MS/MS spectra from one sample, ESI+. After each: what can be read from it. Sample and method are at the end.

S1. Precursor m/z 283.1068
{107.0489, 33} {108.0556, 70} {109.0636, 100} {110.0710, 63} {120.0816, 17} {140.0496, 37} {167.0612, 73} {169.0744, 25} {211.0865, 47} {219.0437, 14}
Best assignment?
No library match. Formula: undetermined. Small ions: 110.0710 C5H8N3+, 108.0556 C5H6N3+, 107.0489 C7H7O+. Often a marker: 110.0710 (histidine immonium); isomers are possible. Retention time: 396 s.

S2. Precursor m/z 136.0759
{104.0486, 33}[C7H6N+ loss of CH4O] {107.0473, 12} {116.0484, 14} {117.0578, 100}[C8H7N+•] {118.0591, 9}
Which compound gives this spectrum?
Tentative composition C8H10NO+. Possibly formed in the source. Retention time: 403 s.

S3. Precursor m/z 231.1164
{101.0712, 95}[C4H9N2O+] {108.0808, 30}[C7H10N+] {110.0602, 29}[C6H8NO+] {110.0965, 54}[C7H12N+] {113.0355, 19}[C4H5N2O2+] {120.0810, 16}[C8H10N+] {127.0501, 49}[C5H7N2O2+] {127.0864, 100}[C6H11N2O+] {138.0914, 44}[C8H12NO+ loss of C2H7NOS] {155.1181, 27}[C8H15N2O+ loss of C2H4OS]
Identity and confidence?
Tentative composition C10H19N2O2S+. This spectrum alone may not be enough to confirm it. Retention time: 428 s.
Chance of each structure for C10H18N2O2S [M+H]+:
3-(2-methylsulfanylethyl)-6-propan-2-ylpiperazine-2,5-dione, CSCCC1NC(=O)C(C(C)C)NC1=O, p=0.51
not listed, p=0.49

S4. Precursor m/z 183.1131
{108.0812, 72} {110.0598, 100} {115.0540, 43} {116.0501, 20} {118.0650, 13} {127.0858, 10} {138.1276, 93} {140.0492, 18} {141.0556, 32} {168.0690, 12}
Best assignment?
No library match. Formula: undetermined. Neutral losses: C2H5NO2 to 108.0812. Small ions: 110.0598 C6H8NO+, 108.0812 C7H10N+. Retention time: 436 s.

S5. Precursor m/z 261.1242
{103.0543, 35}[C8H7+] {107.0490, 39}[C7H7O+] {112.0269, 7} {118.0653, 10}[C8H8N+] {119.0494, 100}[C8H7O+] {120.0811, 42}[C8H10N+] {125.0706, 10}[C6H9N2O+] {136.0756, 45}[C8H10NO+] {153.0649, 8}[C7H9N2O2+] {154.0736, 43}[C7H10N2O2+•]
Identity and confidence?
Likely cyclo(tyrosyl-prolyl), O=C1NC(Cc2ccc(O)cc2)C(=O)N2CCCC12 or a close isomer (C14H16N2O3, [M+H]+). Retention time: 460 s.
Chance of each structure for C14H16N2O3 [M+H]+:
cyclo(tyrosyl-prolyl), O=C1NC(Cc2ccc(O)cc2)C(=O)N2CCCC12, p=0.49
cyclo(-L-Phe-D-6-Hyp), O=C1C(Cc2ccccc2)N=C(O)C2(O)CCCN12, p=0.14
O=C1NC2CCCN(C2=O)C1Cc1ccc(O)cc1, p=0.04
cyclo(Phe-4-Hyp), O=C1C(Cc2ccccc2)N=C(O)C2CC(O)CN12, p=0.04
not listed, p=0.29

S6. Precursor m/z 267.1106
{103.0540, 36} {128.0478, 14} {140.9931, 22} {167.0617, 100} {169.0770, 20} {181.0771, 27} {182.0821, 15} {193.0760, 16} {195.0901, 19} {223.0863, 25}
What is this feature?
The ion is C14H16N2NaO2+. Another ion of the same compound would help confirm this. Retention time: 470 s.

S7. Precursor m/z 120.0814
{102.0464, 100}[C8H6+•] {103.0540, 95}[C8H7+ loss of NH3] {104.0484, 16} {118.0633, 38}
Annotation?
Tentative composition C8H10N+. Retention time: 475 s.

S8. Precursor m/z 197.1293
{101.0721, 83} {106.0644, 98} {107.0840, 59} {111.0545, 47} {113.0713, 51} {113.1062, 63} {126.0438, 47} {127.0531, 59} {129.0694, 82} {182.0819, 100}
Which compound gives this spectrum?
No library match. Formula: undetermined. Small ions: 113.0713 C5H9N2O+. Retention time: 488 s.

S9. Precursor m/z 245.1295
{101.0715, 18}[C4H9N2O+] {103.0543, 50}[C8H7+] {105.0704, 7}[C8H9+] {112.0271, 7} {113.1073, 100}[C6H13N2+] {120.0813, 92}[C8H10N+] {141.1020, 37}[C7H13N2O+] {153.0653, 17}[C7H9N2O2+ loss of C7H8] {154.0733, 33}[C7H10N2O2+•] {169.1332, 8}
What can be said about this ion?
[M+H]+ of C14H16N2O2; a weak lead is cyclo(L-Phe-D-Pro), O=C1NC(Cc2ccccc2)C(=O)N2CCCC12 or something close to it. Retention time: 494 s.
Chance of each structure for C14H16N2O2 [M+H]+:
cyclo(L-Phe-D-Pro), O=C1NC(Cc2ccccc2)C(=O)N2CCCC12, p=0.65
not listed, p=0.35

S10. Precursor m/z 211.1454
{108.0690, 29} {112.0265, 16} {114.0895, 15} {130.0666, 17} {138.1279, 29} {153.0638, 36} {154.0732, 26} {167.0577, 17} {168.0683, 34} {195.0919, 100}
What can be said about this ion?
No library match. Formula: undetermined. Small ions: 138.1279 C9H16N+. Retention time: 503 s.

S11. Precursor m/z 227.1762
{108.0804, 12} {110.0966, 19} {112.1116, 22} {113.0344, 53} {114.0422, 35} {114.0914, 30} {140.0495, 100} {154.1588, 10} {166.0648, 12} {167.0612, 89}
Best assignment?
Likely formula C12H22N2O2 ([M+H]+, ion C12H23N2O2+). Some main peaks are unassigned, so the spectrum may be mixed. Retention time: 533 s.

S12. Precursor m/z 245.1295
{103.0541, 70}[C8H7+] {105.0699, 11}[C8H9+] {112.0256, 12} {115.0538, 11}[C9H7+] {120.0814, 100}[C8H10N+] {126.0427, 9} {137.0709, 13}[C7H9N2O+] {153.0659, 12}[C7H9N2O2+ loss of C7H8] {154.0732, 38}[C7H10N2O2+•] {172.1131, 7}[C12H14N+ loss of C2H3NO2]
Annotation?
[M+H]+ of C14H16N2O2; a weak lead is cyclo(L-Phe-D-Pro), O=C1NC(Cc2ccccc2)C(=O)N2CCCC12 or something close to it. Likely class: Carboxylic acids and derivatives. Retention time: 546 s.
Chance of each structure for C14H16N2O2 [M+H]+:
cyclo(L-Phe-D-Pro), O=C1NC(Cc2ccccc2)C(=O)N2CCCC12, p=0.58
not listed, p=0.42

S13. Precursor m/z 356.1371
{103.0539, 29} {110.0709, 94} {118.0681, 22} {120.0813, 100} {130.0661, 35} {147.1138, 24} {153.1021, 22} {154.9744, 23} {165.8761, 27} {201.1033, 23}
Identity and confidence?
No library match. Formula: undetermined. Small ions: 153.1021 C8H13N2O+, 110.0709 C5H8N3+, 103.0539 C8H7+. Often a marker: 110.0709 (histidine immonium); isomers are possible. Retention time: 580 s.

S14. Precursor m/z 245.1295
{103.0543, 70}[C8H7+] {112.0273, 8} {120.0811, 100}[C8H10N+] {125.0699, 16} {128.0482, 9} {137.0707, 10}[C7H9N2O+] {153.0658, 36}[C7H9N2O2+ loss of C7H8] {154.0727, 40} {217.0892, 22} {243.0910, 17}
Identity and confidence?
Likely cyclo(L-Phe-D-Pro), O=C1NC(Cc2ccccc2)C(=O)N2CCCC12 or a close isomer (C14H16N2O2, [M+H]+). Likely class: Carboxylic acids and derivatives. Retention time: 627 s.
Chance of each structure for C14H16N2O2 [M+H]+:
cyclo(L-Phe-D-Pro), O=C1NC(Cc2ccccc2)C(=O)N2CCCC12, p=0.82
not listed, p=0.18

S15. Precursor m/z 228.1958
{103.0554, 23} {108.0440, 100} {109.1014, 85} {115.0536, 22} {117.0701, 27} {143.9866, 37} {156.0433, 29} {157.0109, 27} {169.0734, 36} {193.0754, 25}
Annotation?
The ion is C13H26NO2+. Retention time: 722 s.

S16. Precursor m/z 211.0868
{115.0541, 95}[C9H7+ loss of C4H4N2O] {139.0542, 11}[C11H7+ loss of C2H4N2O] {140.0492, 54}[C10H6N+ loss of C3H5NO] {142.0650, 15}[C10H8N+ loss of C3H3NO] {166.0648, 16}[C12H8N+ loss of CH3NO] {167.0604, 36}[C11H7N2+ loss of C2H4O] {168.0676, 34}[C11H8N2+•] {169.0757, 100}[C11H9N2+ loss of C2H2O] {192.0681, 27}[C13H8N2+•] {193.0761, 34}[C13H9N2+ loss of H2O]
Best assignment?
[M+H]+ of C13H10N2O; a weak lead is 1-acetyl beta carboline, CC(=O)c1nccc2c1[nH]c1ccccc12 or something close to it. Retention time: 740 s.
Chance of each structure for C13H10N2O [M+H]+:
1-acetyl beta carboline, CC(=O)c1nccc2c1[nH]c1ccccc12, p=0.48
1-(1H-perimidin-2-yl)ethanone, CC(=O)C1=Nc2cccc3cccc(c23)N1, p=0.06
1-(9H-pyrido[3,4-b]indol-4-yl)ethanone, CC(=O)c1cncc2[nH]c3ccccc3c12, p=0.03
not listed, p=0.43

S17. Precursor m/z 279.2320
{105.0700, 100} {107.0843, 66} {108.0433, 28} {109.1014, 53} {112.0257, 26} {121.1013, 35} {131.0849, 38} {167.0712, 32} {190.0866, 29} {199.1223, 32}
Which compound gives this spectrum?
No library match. Formula: undetermined. Small ions: 121.1013 C9H13+, 109.1014 C8H13+, 105.0700 C8H9+. Retention time: 783 s.

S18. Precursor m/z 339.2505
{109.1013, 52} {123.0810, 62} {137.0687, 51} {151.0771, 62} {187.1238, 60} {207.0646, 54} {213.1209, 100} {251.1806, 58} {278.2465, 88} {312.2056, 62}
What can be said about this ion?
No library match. Formula: undetermined. Small ions: 109.1013 C8H13+. Retention time: 904 s.

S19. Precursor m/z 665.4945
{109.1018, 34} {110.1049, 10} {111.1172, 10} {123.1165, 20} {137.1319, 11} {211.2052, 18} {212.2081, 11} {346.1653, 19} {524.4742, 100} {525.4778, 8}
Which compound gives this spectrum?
Tentative composition C35H71NO8P+. What was isolated is the M+1 isotope of that ion. Retention time: 915 s.

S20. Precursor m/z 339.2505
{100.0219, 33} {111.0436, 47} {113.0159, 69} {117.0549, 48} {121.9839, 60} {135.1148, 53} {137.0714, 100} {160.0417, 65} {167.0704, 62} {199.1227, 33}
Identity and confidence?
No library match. Formula: undetermined. Small ions: 137.0714 C7H9N2O+, 117.0549 C5H9O3+. Retention time: 925 s.

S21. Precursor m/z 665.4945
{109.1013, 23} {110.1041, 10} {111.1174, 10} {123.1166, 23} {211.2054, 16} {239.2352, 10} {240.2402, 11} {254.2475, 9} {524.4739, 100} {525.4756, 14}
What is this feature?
Tentative composition C35H71NO8P+. What was isolated is the M+1 isotope of that ion. Retention time: 936 s.

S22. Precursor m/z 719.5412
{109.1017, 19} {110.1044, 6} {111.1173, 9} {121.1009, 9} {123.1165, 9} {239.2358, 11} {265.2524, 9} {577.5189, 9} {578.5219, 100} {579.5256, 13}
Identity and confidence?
Tentative composition C39H77NO8P+. What was isolated is the M+1 isotope of that ion. Retention time: 964 s.

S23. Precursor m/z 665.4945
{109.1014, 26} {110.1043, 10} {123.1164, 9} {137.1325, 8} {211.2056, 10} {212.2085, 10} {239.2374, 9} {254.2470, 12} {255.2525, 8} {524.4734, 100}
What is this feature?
Tentatively the lipid PE 30:0 (C35H70NO8P, [M+H]+). What was isolated is the M+1 isotope of that ion. Retention time: 978 s.

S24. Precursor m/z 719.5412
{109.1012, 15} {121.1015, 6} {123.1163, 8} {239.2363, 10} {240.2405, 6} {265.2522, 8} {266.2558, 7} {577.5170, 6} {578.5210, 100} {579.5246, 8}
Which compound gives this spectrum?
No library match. Formula: undetermined. Neutral losses: C2H8NO4P to 578.5210. Small ions: 121.1015 C9H13+, 109.1012 C8H13+. Retention time: 996 s.

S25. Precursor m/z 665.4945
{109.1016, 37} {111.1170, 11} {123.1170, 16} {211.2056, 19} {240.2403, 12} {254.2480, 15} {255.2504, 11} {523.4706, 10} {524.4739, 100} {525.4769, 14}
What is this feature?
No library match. Formula: undetermined. Neutral losses: C2H8NO4P to 524.4739. Small ions: 123.1170 C9H15+, 111.1170 C8H15+, 109.1016 C8H13+. Retention time: 1018 s.

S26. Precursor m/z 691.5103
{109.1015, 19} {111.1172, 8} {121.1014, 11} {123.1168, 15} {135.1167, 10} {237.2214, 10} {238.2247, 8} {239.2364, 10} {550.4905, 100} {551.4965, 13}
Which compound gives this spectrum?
Tentative composition C39H72NaO8+. This spectrum alone may not be enough to confirm it. Retention time: 1055 s.

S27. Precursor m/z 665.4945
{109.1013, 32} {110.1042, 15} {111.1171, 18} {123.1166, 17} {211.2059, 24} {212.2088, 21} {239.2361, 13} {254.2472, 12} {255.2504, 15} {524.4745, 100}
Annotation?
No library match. Formula: undetermined. Neutral losses: C2H8NO4P to 524.4745. Small ions: 123.1166 C9H15+, 111.1171 C8H15+, 109.1013 C8H13+. Retention time: 1071 s.

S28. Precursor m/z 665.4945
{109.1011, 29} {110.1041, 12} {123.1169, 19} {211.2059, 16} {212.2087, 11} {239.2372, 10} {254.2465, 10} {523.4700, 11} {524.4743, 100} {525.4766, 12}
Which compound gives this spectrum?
Tentative composition C35H71NO8P+. What was isolated is the M+1 isotope of that ion. Retention time: 1103 s.

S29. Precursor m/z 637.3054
{147.1170, 21}[C11H15+] {163.0155, 7}[C5H8O4P+] {239.0469, 14}[C11H12O4P+] {337.0231, 100}[C11H15O8P2+] {393.0856, 77}[C15H23O8P2+] {469.1165, 25}[C21H27O8P2+] {525.1799, 85}[C25H35O8P2+] {526.1838, 12} {581.2420, 77}[C29H43O8P2+ loss of C4H8] {582.2446, 10}
Which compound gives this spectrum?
Tentative composition C33H51O8P2+. Retention time: 1201 s.
Chance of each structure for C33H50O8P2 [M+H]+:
CC(C)(C)c1ccc(OP2(=O)OCC3(CO2)COP(=O)(Oc2ccc(C(C)(C)C)cc2C(C)(C)C)OC3)c(C(C)(C)C)c1, p=0.47
not listed, p=0.53

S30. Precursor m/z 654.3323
{147.1174, 5}[C11H15+] {239.0472, 3} {337.0233, 23}[C11H15O8P2+] {393.0854, 29}[C15H23O8P2+] {469.1179, 10}[C21H27O8P2+] {525.1795, 48}[C25H35O8P2+] {526.1841, 5} {581.2421, 100}[C29H43O8P2+ loss of C4H11N] {582.2455, 15} {637.3041, 7}[C33H51O8P2+ loss of NH3]
Which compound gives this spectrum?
Likely CC(C)(C)c1ccc(OP2(=O)OCC3(CO2)COP(=O)(Oc2ccc(C(C)(C)C)cc2C(C)(C)C)OC3)c(C(C)(C)C)c1 (C33H50O8P2, [M+NH4]+). Retention time: 1204 s.
Chance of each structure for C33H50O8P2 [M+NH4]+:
CC(C)(C)c1ccc(OP2(=O)OCC3(CO2)COP(=O)(Oc2ccc(C(C)(C)C)cc2C(C)(C)C)OC3)c(C(C)(C)C)c1, p=0.71
not listed, p=0.29

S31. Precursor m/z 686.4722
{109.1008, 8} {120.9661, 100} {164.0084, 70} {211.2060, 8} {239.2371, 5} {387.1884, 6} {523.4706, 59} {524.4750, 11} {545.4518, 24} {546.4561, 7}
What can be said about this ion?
The ion is C35H70NNaO8P+. Retention time: 1305 s.

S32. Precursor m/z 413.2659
{156.8965, 6} {160.0940, 50} {189.0151, 100}[C8H6NaO4+] {267.1073, 23} {301.1408, 80}[C16H22NaO4+] {331.7224, 15} {332.2178, 3}
What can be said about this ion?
[M+Na]+ of C24H38O4; a weak lead is Diisooctyl phthalate, CC(C)CCCCCOC(=O)c1ccccc1C(=O)OCCCCCC(C)C or something close to it. Likely class: Benzene and substituted derivatives. Retention time: 1360 s.
Chance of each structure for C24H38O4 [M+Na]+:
Dioctyl Phthalate, CCCCCCCCOC(=O)c1ccccc1C(=O)OCCCCCCCC, p=0.30
Diisooctyl phthalate, CC(C)CCCCCOC(=O)c1ccccc1C(=O)OCCCCCC(C)C, p=0.14
not listed, p=0.56

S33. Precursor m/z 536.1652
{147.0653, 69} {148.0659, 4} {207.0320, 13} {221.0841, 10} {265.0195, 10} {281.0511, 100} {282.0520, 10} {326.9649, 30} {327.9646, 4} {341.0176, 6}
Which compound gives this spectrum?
Reads as siloxane background ion. Retention time: 1375 s.

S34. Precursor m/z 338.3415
{100.0748, 100}[C5H10NO+] {107.0850, 72}[C8H11+] {109.1014, 44}[C8H13+] {111.0800, 22}[C7H11O+] {114.0891, 29} {121.1015, 45}[C9H13+] {125.1314, 38} {139.1111, 23}[C9H15O+] {149.1335, 45}[C11H17+] {153.1280, 26}[C10H17O+]
What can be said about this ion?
Likely formula C22H43NO ([M+H]+, ion C22H44NO+). Likely class: Fatty Acyls. A better scan would help confirm this. Retention time: 1429 s.

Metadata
Species named by the depositors: Environmental
Instrument: Agilent 6545 LC/Q-TOF
Treatment: MycophenolateMofetil
Medium: GAM medium
Data set: Drug metabolism by the human gut microbiome
Repository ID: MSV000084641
